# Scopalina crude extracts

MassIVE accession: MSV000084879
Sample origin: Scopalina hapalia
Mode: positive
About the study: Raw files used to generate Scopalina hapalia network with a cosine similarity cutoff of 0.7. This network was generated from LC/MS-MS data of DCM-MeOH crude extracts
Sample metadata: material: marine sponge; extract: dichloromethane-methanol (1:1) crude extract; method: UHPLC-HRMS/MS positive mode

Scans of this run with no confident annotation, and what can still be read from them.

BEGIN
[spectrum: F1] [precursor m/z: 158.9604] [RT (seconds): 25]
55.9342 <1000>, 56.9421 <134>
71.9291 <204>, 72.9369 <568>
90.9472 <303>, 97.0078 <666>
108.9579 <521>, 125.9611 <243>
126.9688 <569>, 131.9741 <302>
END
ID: Likely inorganic or metal-containing ion.

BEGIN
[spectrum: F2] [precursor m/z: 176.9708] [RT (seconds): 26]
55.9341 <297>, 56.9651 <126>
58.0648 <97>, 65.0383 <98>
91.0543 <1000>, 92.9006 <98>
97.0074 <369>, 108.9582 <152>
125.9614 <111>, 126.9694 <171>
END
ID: No confident match or formula.

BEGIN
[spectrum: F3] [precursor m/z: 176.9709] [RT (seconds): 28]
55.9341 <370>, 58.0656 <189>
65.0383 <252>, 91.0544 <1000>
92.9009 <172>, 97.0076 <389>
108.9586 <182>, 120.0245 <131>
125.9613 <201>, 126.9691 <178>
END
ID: No confident match or formula.

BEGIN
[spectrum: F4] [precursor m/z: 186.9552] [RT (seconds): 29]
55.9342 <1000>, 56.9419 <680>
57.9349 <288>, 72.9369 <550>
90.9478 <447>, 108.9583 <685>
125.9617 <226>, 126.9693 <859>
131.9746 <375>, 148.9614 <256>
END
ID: Likely inorganic or metal-containing ion.

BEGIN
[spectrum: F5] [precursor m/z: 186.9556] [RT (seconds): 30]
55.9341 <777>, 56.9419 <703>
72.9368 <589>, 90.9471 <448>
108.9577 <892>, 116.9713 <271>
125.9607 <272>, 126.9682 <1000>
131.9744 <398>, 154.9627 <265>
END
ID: Likely inorganic or metal-containing ion.

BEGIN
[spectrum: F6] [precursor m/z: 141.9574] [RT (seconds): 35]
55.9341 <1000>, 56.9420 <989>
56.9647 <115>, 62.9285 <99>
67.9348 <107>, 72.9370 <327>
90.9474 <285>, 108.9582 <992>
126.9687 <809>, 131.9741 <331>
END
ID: Likely inorganic or metal-containing ion.

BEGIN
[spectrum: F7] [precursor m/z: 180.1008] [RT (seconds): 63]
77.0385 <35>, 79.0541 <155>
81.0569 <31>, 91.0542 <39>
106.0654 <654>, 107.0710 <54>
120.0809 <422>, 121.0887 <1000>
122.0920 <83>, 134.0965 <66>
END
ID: C10H14NO2+; most likely C10H13NO2 as [M+H]+. No structure assigned. Class: Pyridines and derivatives.
Peak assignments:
  m/z 79.0541 C6H7+
  m/z 106.0654 C7H8N+ (loss of C3H6O2)
  m/z 120.0809 C8H10N+ (loss of C2H4O2)
  m/z 121.0887 C8H11N+•
  m/z 134.0965 C9H12N+ (loss of CH2O2)

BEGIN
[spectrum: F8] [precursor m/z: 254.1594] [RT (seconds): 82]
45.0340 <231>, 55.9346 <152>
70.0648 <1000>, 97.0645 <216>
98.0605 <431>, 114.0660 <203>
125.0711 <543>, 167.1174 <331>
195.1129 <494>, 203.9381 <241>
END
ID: Best ion formula, uncertain: C11H20N5O2+.
Ranked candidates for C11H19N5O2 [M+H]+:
  Verpacamide A, NC(N)=NCCCC1NC(=O)C2CCCN2C1=O (38%)
  other (62%)
Peak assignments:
  m/z 45.0340 C2H5O+
  m/z 70.0648 C4H8N+
  m/z 97.0645 C6H9O+
  m/z 98.0605 C5H8NO+
  m/z 114.0660 C4H8N3O+
  m/z 125.0711 C6H9N2O+
  m/z 167.1174 C9H15N2O+ (loss of C2H5N3O)
  m/z 195.1129 C10H15N2O2+ (loss of CH5N3)

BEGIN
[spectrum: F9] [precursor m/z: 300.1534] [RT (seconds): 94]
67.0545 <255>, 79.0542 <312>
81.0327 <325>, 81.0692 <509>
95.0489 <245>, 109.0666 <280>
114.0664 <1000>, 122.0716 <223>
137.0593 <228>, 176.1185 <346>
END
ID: Best ion formula, uncertain: C13H22N3O5+. Another ion of the same compound would help confirm this.
Peak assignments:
  m/z 67.0545 C5H7+
  m/z 79.0542 C6H7+
  m/z 81.0692 C6H9+
  m/z 95.0489 C6H7O+
  m/z 114.0664 C4H8N3O+
  m/z 122.0716 C6H8N3+
  m/z 137.0593 C8H9O2+
  m/z 176.1185 C10H14N3+

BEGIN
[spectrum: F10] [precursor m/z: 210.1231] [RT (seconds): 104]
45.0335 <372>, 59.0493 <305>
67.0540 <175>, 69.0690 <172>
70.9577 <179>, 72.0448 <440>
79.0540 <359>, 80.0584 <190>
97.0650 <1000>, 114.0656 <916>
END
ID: Best ion formula, uncertain: C10H16N3O2+.
Peak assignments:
  m/z 45.0335 C2H5O+
  m/z 59.0493 C3H7O+
  m/z 67.0540 C5H7+
  m/z 69.0690 C5H9+
  m/z 72.0448 C3H6NO+
  m/z 79.0540 C6H7+
  m/z 97.0650 C6H9O+
  m/z 114.0656 C4H8N3O+ (loss of C6H8O)

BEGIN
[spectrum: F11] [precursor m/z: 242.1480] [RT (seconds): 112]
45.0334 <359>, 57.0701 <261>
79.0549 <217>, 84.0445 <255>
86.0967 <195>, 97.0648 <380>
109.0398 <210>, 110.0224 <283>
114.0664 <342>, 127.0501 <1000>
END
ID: Fragments with one fitting formula: 127.0501 C5H7N2O2+, 97.0648 C6H9O+, 86.0967 C5H12N+, 57.0701 C4H9+, 45.0334 C2H5O+.

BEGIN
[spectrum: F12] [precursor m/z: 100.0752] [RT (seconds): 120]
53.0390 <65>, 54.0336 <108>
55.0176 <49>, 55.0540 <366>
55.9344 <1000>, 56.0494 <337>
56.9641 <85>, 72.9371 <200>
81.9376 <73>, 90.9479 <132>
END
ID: C5H10NO+; most likely C5H9NO as [M+H]+. No structure assigned. Some main peaks are unassigned, so the spectrum may be mixed.

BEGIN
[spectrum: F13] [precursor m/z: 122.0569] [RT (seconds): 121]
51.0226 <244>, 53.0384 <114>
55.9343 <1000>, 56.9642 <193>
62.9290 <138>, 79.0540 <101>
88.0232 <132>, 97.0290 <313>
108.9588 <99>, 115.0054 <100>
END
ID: The ion is C5H9NNaO+. Another ion of the same compound would help confirm this. Some main peaks are unassigned, so the spectrum may be mixed.

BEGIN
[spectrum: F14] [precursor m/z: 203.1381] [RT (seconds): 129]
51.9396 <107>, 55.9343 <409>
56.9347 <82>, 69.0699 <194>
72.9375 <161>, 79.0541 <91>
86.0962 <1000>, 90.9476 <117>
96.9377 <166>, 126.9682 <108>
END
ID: C9H19N2O3+; most likely C9H18N2O3 as [M+H]+. No structure assigned. Class: Carboxylic acids and derivatives.
Peak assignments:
  m/z 69.0699 C5H9+
  m/z 79.0541 C6H7+
  m/z 86.0962 C5H12N+

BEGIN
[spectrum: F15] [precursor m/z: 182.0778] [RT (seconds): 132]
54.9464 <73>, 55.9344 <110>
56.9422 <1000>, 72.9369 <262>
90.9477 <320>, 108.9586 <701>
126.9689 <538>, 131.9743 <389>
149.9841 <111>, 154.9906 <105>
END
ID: The ion is C7H13NNaO3+. Another ion of the same compound would help confirm this. Some main peaks are unassigned, so the spectrum may be mixed.

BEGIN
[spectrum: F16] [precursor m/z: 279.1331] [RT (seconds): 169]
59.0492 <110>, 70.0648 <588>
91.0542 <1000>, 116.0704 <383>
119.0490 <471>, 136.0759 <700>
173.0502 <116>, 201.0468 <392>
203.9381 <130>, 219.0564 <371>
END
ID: Tentatively tyrosyl-proline, NC(Cc1ccc(O)cc1)C(=O)N1CCCC1C(=O)O or a related isomer (C14H18N2O4, [M+H]+).
Ranked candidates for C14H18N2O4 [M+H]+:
  tyrosyl-proline, NC(Cc1ccc(O)cc1)C(=O)N1CCCC1C(=O)O (14%)
  other (86%)
Peak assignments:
  m/z 59.0492 C3H7O+
  m/z 70.0648 C4H8N+
  m/z 91.0542 C7H7+
  m/z 116.0704 C5H10NO2+
  m/z 119.0490 C8H7O+
  m/z 136.0759 C8H10NO+

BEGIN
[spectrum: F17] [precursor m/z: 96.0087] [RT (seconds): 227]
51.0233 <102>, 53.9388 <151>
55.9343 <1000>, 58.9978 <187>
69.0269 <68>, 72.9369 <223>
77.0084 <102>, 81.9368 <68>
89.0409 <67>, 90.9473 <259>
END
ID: Likely inorganic or metal-containing ion.

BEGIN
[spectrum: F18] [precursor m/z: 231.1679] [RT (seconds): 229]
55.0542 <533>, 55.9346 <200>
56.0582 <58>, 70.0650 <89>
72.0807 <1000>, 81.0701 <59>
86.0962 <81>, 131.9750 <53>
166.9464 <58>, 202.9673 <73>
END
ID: C11H23N2O3+; most likely C11H22N2O3 as [M+H]+. No structure assigned. This scan alone may not settle the call.
Ranked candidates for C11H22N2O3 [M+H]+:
  Valylleucine, CC(C)CC(NC(=O)C(N)C(C)C)C(=O)O (7%)
  ValylIsoleucine, CCC(C)C(NC(=O)C(N)C(C)C)C(=O)O (4%)
  other (89%)
Peak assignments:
  m/z 55.0542 C4H7+
  m/z 70.0650 C4H8N+
  m/z 72.0807 C4H10N+
  m/z 81.0701 C6H9+
  m/z 86.0962 C5H12N+

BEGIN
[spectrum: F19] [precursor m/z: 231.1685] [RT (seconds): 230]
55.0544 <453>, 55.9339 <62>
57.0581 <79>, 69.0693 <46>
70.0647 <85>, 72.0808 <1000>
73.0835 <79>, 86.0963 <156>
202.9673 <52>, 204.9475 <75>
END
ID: Tentatively Valylleucine, CC(C)CC(NC(=O)C(N)C(C)C)C(=O)O or a related isomer (C11H22N2O3, [M+H]+).
Ranked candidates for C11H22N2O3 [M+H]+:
  Valylleucine, CC(C)CC(NC(=O)C(N)C(C)C)C(=O)O (57%)
  ValylIsoleucine, CCC(C)C(NC(=O)C(N)C(C)C)C(=O)O (4%)
  other (39%)
Peak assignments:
  m/z 55.0544 C4H7+
  m/z 69.0693 C5H9+
  m/z 70.0647 C4H8N+
  m/z 72.0808 C4H10N+
  m/z 86.0963 C5H12N+

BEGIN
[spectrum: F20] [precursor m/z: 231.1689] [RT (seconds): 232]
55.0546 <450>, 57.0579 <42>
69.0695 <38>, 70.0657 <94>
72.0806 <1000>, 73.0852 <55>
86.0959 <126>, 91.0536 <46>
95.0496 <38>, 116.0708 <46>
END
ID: Tentatively Valylleucine, CC(C)CC(NC(=O)C(N)C(C)C)C(=O)O or a related isomer (C11H22N2O3, [M+H]+). Class: Carboxylic acids and derivatives.
Ranked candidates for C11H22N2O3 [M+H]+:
  Valylleucine, CC(C)CC(NC(=O)C(N)C(C)C)C(=O)O (57%)
  ValylIsoleucine, CCC(C)C(NC(=O)C(N)C(C)C)C(=O)O (4%)
  other (39%)
Peak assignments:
  m/z 55.0546 C4H7+
  m/z 70.0657 C4H8N+
  m/z 72.0806 C4H10N+
  m/z 86.0959 C5H12N+
  m/z 91.0536 C7H7+
  m/z 116.0708 C5H10NO2+

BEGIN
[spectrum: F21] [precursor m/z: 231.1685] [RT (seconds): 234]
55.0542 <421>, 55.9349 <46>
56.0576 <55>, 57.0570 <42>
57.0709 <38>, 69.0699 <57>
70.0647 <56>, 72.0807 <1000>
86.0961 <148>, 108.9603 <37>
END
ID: Tentatively Valylleucine, CC(C)CC(NC(=O)C(N)C(C)C)C(=O)O or a related isomer (C11H22N2O3, [M+H]+).
Ranked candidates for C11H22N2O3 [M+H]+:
  Valylleucine, CC(C)CC(NC(=O)C(N)C(C)C)C(=O)O (57%)
  ValylIsoleucine, CCC(C)C(NC(=O)C(N)C(C)C)C(=O)O (4%)
  other (39%)
Peak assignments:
  m/z 55.0542 C4H7+
  m/z 69.0699 C5H9+
  m/z 70.0647 C4H8N+
  m/z 72.0807 C4H10N+
  m/z 86.0961 C5H12N+

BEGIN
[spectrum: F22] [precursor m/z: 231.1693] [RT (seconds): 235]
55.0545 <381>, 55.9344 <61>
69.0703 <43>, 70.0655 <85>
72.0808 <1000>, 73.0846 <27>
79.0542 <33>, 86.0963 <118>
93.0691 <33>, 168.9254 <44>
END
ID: Tentatively Valylleucine, CC(C)CC(NC(=O)C(N)C(C)C)C(=O)O or a related isomer (C11H22N2O3, [M+H]+). Class: Carboxylic acids and derivatives.
Ranked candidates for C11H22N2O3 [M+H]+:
  Valylleucine, CC(C)CC(NC(=O)C(N)C(C)C)C(=O)O (57%)
  ValylIsoleucine, CCC(C)C(NC(=O)C(N)C(C)C)C(=O)O (4%)
  other (39%)
Peak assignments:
  m/z 55.0545 C4H7+
  m/z 69.0703 C5H9+
  m/z 70.0655 C4H8N+
  m/z 72.0808 C4H10N+
  m/z 86.0963 C5H12N+

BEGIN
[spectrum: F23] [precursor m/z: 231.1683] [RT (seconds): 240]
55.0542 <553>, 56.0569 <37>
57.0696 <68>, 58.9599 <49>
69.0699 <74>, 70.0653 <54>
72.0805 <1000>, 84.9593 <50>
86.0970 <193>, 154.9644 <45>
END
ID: Tentatively Valylleucine, CC(C)CC(NC(=O)C(N)C(C)C)C(=O)O or a related isomer (C11H22N2O3, [M+H]+). Class: Carboxylic acids and derivatives.
Ranked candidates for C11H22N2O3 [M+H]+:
  Valylleucine, CC(C)CC(NC(=O)C(N)C(C)C)C(=O)O (56%)
  ValylIsoleucine, CCC(C)C(NC(=O)C(N)C(C)C)C(=O)O (4%)
  other (40%)
Peak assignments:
  m/z 55.0542 C4H7+
  m/z 57.0696 C4H9+
  m/z 69.0699 C5H9+
  m/z 70.0653 C4H8N+
  m/z 72.0805 C4H10N+
  m/z 86.0970 C5H12N+

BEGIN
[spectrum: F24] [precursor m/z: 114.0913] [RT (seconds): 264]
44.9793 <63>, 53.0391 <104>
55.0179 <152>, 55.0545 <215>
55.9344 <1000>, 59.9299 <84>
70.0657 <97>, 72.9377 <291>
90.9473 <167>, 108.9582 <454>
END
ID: The ion is C6H12NO+. Some main peaks are unassigned, so the spectrum may be mixed.

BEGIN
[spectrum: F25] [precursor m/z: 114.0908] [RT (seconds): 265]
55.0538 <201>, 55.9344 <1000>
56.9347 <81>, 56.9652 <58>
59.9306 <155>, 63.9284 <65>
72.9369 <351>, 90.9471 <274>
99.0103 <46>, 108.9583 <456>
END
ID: The ion is C6H12NO+. Some main peaks are unassigned, so the spectrum may be mixed.

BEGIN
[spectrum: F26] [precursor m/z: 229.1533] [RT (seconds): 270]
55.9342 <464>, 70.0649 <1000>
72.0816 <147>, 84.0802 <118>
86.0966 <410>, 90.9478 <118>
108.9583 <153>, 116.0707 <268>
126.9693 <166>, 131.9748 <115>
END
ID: C11H21N2O3+; most likely C11H20N2O3 as [M+H]+. No structure assigned. Class: Carboxylic acids and derivatives.
Peak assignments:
  m/z 70.0649 C4H8N+
  m/z 72.0816 C4H10N+
  m/z 84.0802 C5H10N+
  m/z 86.0966 C5H12N+
  m/z 116.0707 C5H10NO2+

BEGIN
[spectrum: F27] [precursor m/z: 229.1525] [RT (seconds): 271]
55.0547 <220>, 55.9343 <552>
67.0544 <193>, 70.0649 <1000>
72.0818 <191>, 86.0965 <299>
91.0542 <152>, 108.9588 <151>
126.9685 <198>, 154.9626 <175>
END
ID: C11H21N2O3+; most likely C11H20N2O3 as [M+H]+. No structure assigned. This scan alone may not settle the call.
Peak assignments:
  m/z 55.0547 C4H7+
  m/z 67.0544 C5H7+
  m/z 70.0649 C4H8N+
  m/z 72.0818 C4H10N+
  m/z 86.0965 C5H12N+
  m/z 91.0542 C7H7+

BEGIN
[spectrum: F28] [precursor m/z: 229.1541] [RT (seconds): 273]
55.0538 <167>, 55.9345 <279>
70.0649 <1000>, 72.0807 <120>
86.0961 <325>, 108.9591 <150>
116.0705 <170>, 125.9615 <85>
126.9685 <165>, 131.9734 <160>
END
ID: Best ion formula, uncertain: C11H21N2O3+. Class: Carboxylic acids and derivatives.
Peak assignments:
  m/z 55.0538 C4H7+
  m/z 70.0649 C4H8N+
  m/z 72.0807 C4H10N+
  m/z 86.0961 C5H12N+
  m/z 116.0705 C5H10NO2+

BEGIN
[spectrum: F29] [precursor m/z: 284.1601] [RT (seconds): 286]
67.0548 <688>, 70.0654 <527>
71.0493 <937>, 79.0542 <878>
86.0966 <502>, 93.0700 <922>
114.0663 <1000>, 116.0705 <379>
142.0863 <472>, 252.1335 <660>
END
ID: Fragments with one fitting formula: 142.0863 C7H12NO2+, 116.0705 C5H10NO2+, 114.0663 C4H8N3O+, 93.0700 C7H9+, 86.0966 C5H12N+, 79.0542 C6H7+, 71.0493 C4H7O+, 70.0654 C4H8N+, 67.0548 C5H7+.

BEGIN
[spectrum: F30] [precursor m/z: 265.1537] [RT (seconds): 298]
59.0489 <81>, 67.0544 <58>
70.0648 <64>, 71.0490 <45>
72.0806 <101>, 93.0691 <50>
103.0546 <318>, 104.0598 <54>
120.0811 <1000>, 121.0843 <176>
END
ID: Tentatively Phenylalanylvaline, CC(C)C(NC(=O)C(N)Cc1ccccc1)C(=O)O or a related isomer (C14H20N2O3, [M+H]+). Class: Carboxylic acids and derivatives.
Ranked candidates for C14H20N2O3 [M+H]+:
  Phenylalanylvaline, CC(C)C(NC(=O)C(N)Cc1ccccc1)C(=O)O (62%)
  other (38%)
Peak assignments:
  m/z 59.0489 C3H7O+
  m/z 67.0544 C5H7+
  m/z 70.0648 C4H8N+
  m/z 71.0490 C4H7O+
  m/z 72.0806 C4H10N+
  m/z 93.0691 C7H9+
  m/z 103.0546 C8H7+
  m/z 120.0811 C8H10N+

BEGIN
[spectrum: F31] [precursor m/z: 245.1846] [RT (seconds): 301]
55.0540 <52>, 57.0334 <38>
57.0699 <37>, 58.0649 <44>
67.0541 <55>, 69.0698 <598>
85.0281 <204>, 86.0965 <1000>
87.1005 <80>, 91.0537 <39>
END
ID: C12H25N2O3+; most likely C12H24N2O3 as [M+H]+. No structure assigned.
Ranked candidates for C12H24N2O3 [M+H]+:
  Leucylleucine, CC(C)CC(N)C(=O)NC(CC(C)C)C(=O)O (22%)
  H-Ile-Leu-OH, CCC(C)C(N)C(=O)NC(CC(C)C)C(=O)O (9%)
  H-Leu-Ile-OH, CCC(C)C(NC(=O)C(N)CC(C)C)C(=O)O (6%)
  Isoleucylisoleucine, CCC(C)C(N)C(=O)NC(C(=O)O)C(C)CC (6%)
  other (57%)
Peak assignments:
  m/z 55.0540 C4H7+
  m/z 58.0649 C3H8N+
  m/z 67.0541 C5H7+
  m/z 69.0698 C5H9+
  m/z 85.0281 C4H5O2+
  m/z 86.0965 C5H12N+

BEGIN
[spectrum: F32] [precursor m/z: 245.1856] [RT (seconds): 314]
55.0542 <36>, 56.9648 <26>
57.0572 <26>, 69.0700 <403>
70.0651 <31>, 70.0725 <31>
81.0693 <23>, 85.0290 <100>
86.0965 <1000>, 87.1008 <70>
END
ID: C12H25N2O3+; most likely C12H24N2O3 as [M+H]+. No structure assigned.
Ranked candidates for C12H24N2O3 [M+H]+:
  Leucylleucine, CC(C)CC(N)C(=O)NC(CC(C)C)C(=O)O (22%)
  H-Ile-Leu-OH, CCC(C)C(N)C(=O)NC(CC(C)C)C(=O)O (9%)
  H-Leu-Ile-OH, CCC(C)C(NC(=O)C(N)CC(C)C)C(=O)O (6%)
  Isoleucylisoleucine, CCC(C)C(N)C(=O)NC(C(=O)O)C(C)CC (6%)
  other (57%)
Peak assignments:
  m/z 69.0700 C5H9+
  m/z 85.0290 C4H5O2+
  m/z 86.0965 C5H12N+

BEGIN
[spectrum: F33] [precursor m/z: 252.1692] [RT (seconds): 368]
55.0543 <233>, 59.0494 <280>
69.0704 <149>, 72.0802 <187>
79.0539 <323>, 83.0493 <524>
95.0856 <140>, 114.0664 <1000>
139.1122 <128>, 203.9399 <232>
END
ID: Fragments with one fitting formula: 139.1122 C9H15O+, 114.0664 C4H8N3O+, 95.0856 C7H11+, 83.0493 C5H7O+, 79.0539 C6H7+, 72.0802 C4H10N+, 69.0704 C5H9+, 59.0494 C3H7O+, 55.0543 C4H7+. Ranked ion formulas (unconfirmed): C13H22N3O2+ 0.45.

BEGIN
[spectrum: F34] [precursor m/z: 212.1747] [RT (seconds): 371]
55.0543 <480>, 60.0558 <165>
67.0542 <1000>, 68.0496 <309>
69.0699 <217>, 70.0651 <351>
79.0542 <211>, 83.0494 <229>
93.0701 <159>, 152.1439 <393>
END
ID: Tentatively 6-epi-monanchorin, CCCCCC1OC2CCC1NC(=N)N2 or a related isomer (C11H21N3O, [M+H]+).
Ranked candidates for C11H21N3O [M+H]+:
  6-epi-monanchorin, CCCCCC1OC2CCC1NC(=N)N2 (26%)
  5-pentyl-9-oxa-2,4-diazabicyclo[4.2.1]non-2-en-3-amine, CCCCCC1N=C(N)NC2CCC1O2 (9%)
  other (65%)
Peak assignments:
  m/z 55.0543 C4H7+
  m/z 67.0542 C5H7+
  m/z 68.0496 C4H6N+
  m/z 69.0699 C5H9+
  m/z 70.0651 C4H8N+
  m/z 79.0542 C6H7+
  m/z 83.0494 C5H7O+
  m/z 93.0701 C7H9+
  m/z 152.1439 C10H18N+ (loss of CH4N2O)
